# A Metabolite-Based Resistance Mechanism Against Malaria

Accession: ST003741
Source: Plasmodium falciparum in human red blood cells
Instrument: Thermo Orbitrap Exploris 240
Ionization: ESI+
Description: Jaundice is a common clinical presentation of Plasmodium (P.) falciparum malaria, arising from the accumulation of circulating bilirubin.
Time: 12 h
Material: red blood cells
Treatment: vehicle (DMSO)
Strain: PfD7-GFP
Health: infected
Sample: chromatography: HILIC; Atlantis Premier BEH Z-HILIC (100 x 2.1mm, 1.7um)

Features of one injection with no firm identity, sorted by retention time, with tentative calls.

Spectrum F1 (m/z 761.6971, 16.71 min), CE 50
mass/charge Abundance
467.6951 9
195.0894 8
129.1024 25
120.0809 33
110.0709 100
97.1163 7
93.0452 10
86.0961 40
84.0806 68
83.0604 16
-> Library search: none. Formula: undetermined. Small ions: 129.1024 C6H13N2O+, 120.0809 C8H10N+, 110.0709 C5H8N3+, 86.0961 C5H12N+, 84.0806 C5H10N+, 83.0604 C4H7N2+. The spectrum may be mixed.

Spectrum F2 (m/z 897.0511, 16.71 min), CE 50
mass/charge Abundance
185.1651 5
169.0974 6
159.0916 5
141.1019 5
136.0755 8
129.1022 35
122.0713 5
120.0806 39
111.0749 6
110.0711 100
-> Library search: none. Formula: undetermined. Small ions: 169.0974 C8H13N2O2+, 136.0755 C8H10NO+, 129.1022 C6H13N2O+, 120.0806 C8H10N+, 110.0711 C5H8N3+. The spectrum may be mixed.

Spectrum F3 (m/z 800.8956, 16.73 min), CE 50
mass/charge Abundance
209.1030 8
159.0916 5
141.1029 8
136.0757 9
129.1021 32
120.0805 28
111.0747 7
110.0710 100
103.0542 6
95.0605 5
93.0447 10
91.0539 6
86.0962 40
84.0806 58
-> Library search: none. Formula: undetermined. Small ions: 159.0916 C10H11N2+, 136.0757 C8H10NO+, 129.1021 C6H13N2O+, 120.0805 C8H10N+, 110.0710 C5H8N3+, 103.0542 C8H7+, 95.0605 C5H7N2+, 93.0447 C5H5N2+, 91.0539 C7H7+, 86.0962 C5H12N+, 84.0806 C5H10N+. The spectrum may be mixed.
